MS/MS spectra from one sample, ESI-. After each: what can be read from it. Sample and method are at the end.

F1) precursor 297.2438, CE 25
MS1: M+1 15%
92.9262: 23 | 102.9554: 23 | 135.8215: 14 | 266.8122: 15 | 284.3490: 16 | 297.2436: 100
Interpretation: Tentative composition C18H33O3-. Retention time: 7.0 min.

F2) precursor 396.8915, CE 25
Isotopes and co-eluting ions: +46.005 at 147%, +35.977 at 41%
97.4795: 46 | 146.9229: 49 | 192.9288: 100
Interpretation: Likely inorganic or metal-containing ion. A better scan would help confirm this. Retention time: 7.0 min.

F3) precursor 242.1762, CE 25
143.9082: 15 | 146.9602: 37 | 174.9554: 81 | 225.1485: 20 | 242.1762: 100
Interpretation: Tentative composition C13H24NO3-. This spectrum alone may not be enough to confirm it. Much of the strong signal is not assigned to this ion. Retention time: 7.0 min.

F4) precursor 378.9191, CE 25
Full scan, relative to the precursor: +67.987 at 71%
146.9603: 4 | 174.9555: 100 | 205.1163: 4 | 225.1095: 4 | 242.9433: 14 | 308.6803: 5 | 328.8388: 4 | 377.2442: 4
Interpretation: Likely inorganic or metal-containing ion. Retention time: 7.0 min.

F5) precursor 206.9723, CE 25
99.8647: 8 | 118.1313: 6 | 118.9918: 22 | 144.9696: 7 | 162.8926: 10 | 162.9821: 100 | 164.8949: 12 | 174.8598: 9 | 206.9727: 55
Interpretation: Likely inorganic or metal-containing ion. Retention time: 7.0 min.

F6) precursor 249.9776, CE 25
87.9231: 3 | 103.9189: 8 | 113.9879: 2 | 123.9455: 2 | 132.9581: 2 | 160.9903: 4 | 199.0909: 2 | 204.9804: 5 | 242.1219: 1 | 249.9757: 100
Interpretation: Likely inorganic or metal-containing ion. Retention time: 7.0 min.

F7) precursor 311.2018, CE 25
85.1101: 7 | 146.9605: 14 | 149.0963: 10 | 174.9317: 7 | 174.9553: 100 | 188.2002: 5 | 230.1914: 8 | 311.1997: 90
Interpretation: Tentative composition C21H27O2-. Much of the strong signal is not assigned to this ion. The spectrum may be mixed. Retention time: 7.0 min.

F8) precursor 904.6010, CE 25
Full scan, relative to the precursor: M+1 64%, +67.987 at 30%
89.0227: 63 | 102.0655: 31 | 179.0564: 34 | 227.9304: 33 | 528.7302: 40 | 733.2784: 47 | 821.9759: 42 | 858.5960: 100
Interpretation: Tentative composition C47H86NO15-. Much of the strong signal is not assigned to this ion. Retention time: 7.1 min.

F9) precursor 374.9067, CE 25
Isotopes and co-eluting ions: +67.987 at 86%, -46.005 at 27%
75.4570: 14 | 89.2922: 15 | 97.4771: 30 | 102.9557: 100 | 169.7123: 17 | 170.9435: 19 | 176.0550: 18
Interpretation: Likely salt cluster ion: C5H5O10ClNa5-. A better scan would help confirm this. Retention time: 7.1 min.

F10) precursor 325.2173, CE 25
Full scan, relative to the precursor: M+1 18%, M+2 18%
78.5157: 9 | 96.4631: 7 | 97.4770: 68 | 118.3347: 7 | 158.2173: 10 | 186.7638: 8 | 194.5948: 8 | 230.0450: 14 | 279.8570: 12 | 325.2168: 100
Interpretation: Tentative composition C22H29O2-. A better scan would help confirm this. Much of the strong signal is not assigned to this ion. Retention time: 7.1 min.

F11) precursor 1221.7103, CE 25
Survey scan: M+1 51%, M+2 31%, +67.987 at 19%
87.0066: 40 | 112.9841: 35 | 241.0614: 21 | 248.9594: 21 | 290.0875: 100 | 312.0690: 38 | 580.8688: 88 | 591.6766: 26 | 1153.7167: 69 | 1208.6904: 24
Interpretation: Tentative composition C58H106N2NaO23-. Another ion of the same compound would help confirm this. Retention time: 7.1 min.
Assigned peaks: 87.0066: CH4NaO3-; 241.0614: C13H9N2O3-; 290.0875: C11H16NO8-

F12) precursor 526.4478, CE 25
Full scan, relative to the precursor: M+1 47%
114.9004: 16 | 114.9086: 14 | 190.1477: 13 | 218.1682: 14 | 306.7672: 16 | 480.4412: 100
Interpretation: Tentative composition C31H60NO5-. Retention time: 7.1 min.
Assigned peaks: 218.1682: C15H22O-•; 480.4412: C30H58NO3- (loss of CH2O2)

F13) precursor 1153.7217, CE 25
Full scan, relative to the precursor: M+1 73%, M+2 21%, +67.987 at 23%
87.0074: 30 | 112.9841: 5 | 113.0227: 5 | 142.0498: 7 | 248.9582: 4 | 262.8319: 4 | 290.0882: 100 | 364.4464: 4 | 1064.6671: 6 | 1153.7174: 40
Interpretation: Tentatively GM3 d20:0/14:0, CCCCCCCCCCCCCCCCCC(O)C(COC1OC(CO)C(OC2OC(CO)C(O)C(OC3(C(=O)O)CC(O)C(NC(C)=O)C(C(O)C(O)CO)O3)C2O)C(O)C1O)NC(=O)CCCCCCCCCCCCC or a related isomer (C57H106N2O21, [M-H]-). Retention time: 7.1 min.
Assigned peaks: 290.0882: C11H16NO8-; 1153.7174: precursor
Ranked candidates for C57H106N2O21 [M-H]-: 26% GM3 d18:0/16:0, CCCCCCCCCCCCCCCC(=O)NC(COC1OC(CO)C(OC2OC(CO)C(O)C(OC3(C(=O)O)CC(O)C(NC(C)=O)C(C(O)C(O)CO)O3)C2O)C(O)C1O)C(O)CCCCCCCCCCCCCCC; 16% GM3 d20:0/14:0, CCCCCCCCCCCCCCCCCC(O)C(COC1OC(CO)C(OC2OC(CO)C(O)C(OC3(C(=O)O)CC(O)C(NC(C)=O)C(C(O)C(O)CO)O3)C2O)C(O)C1O)NC(=O)CCCCCCCCCCCCC; 5% CCCCCCCCCCCCCCCCCCC(=O)NC(COC1OC(CO)C(OC2OC(CO)C(O)C(OC3(C(=O)O)CC(O)C(NC(C)=O)C(C(O)C(O)CO)O3)C2O)C(O)C1O)C(O)CCCCCCCCCCCC; 53% none of these

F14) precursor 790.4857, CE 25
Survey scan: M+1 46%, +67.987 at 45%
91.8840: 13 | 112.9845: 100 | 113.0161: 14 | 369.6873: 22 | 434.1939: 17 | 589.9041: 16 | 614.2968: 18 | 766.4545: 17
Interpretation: Tentative composition C38H74NNaO12P-. Another ion of the same compound would help confirm this. Retention time: 7.1 min.

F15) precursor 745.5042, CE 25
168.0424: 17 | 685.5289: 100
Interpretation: Composition C40H74O10P-; not identified further. A better scan would help confirm this. The spectrum may be mixed. Retention time: 7.1 min.

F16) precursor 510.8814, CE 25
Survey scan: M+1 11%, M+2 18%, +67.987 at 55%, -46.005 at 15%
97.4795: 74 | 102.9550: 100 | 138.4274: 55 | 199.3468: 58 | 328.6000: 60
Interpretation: Likely inorganic or metal-containing ion. A better scan would help confirm this. Retention time: 7.1 min.

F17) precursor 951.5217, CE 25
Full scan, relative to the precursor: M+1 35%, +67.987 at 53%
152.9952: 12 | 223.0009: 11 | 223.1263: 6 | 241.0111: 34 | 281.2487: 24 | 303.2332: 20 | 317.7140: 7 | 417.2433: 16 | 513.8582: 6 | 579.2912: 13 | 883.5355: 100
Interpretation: Probably PI 38:5, C47H81O13P, as [M-H+HCOONa]-. Another ion of the same compound would help confirm this. Retention time: 7.2 min.
Assigned peaks: 281.2487: C18H33O2-; 303.2332: C20H31O2-; 417.2433: C28H33O3-; 579.2912: C25H49NaO11P-; 883.5355: C47H80O13P- (loss of CHNaO2)

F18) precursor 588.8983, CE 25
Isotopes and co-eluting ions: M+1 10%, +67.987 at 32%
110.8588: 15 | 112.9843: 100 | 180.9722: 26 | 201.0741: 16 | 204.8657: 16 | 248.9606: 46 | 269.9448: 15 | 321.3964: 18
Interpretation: Likely inorganic or metal-containing ion. Retention time: 7.2 min.

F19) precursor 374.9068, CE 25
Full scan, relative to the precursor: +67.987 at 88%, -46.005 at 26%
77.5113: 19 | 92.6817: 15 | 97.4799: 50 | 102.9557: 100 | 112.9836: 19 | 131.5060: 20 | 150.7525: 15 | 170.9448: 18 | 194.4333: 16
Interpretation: Likely salt cluster ion: C5H5O10ClNa5-. Retention time: 7.2 min.

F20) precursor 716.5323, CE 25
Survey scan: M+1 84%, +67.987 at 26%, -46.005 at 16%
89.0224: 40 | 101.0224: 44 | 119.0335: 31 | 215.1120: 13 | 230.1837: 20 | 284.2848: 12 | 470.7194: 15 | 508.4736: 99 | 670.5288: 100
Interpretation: Composition C39H74NO10-; not identified further. Retention time: 7.2 min.

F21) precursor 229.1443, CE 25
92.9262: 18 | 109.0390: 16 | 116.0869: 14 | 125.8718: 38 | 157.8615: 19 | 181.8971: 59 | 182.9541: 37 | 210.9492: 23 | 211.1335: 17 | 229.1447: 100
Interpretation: Tentative composition C12H21O4-. Much of the strong signal is not assigned to this ion. Retention time: 7.2 min.

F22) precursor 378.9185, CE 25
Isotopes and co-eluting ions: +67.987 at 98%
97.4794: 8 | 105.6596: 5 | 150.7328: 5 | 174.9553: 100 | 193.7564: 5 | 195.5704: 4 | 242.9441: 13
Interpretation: Likely inorganic or metal-containing ion. Retention time: 7.3 min.

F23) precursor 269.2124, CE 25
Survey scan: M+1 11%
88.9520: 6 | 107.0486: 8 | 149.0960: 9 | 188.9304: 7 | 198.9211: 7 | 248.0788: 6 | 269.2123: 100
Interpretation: Tentative composition C16H29O3-. A better scan would help confirm this. Retention time: 7.3 min.

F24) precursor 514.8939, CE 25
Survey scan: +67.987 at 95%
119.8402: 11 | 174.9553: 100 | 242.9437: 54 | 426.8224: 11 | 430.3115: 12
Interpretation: Likely inorganic or metal-containing ion. Retention time: 7.3 min.

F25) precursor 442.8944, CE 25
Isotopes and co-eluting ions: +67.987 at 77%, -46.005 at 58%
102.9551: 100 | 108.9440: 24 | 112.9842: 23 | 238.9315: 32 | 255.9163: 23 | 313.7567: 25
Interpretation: Likely inorganic or metal-containing ion. A better scan would help confirm this. Retention time: 7.3 min.

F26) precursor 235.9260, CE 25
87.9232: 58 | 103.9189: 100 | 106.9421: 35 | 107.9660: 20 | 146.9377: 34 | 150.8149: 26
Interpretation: Likely inorganic or metal-containing ion. Retention time: 7.3 min.

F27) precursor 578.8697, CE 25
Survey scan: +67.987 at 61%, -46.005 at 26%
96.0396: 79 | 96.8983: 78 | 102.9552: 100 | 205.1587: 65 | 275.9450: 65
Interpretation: Likely inorganic or metal-containing ion. Retention time: 7.3 min.

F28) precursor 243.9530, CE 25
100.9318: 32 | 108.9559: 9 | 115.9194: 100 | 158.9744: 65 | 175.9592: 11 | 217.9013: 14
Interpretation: Likely inorganic or metal-containing ion. Retention time: 7.3 min.

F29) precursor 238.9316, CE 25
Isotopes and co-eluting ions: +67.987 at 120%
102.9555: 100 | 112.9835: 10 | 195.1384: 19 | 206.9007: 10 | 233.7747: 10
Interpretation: Likely inorganic or metal-containing ion. A better scan would help confirm this. Retention time: 7.3 min.

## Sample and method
Species: Homo sapiens
MS platform: Thermo Q Exactive Orbitrap
This injection: blank injection
Study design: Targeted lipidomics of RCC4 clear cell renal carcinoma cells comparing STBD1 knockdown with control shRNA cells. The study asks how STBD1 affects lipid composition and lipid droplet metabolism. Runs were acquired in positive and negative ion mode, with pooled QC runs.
Sample metadata: method: negative ion mode; genotype: control shRNA (shNC); medium: DMEM with 10% fetal bovine serum; material: renal cancer cells; strain: RCC4; extract: methanol-chloroform lipid extraction
Project: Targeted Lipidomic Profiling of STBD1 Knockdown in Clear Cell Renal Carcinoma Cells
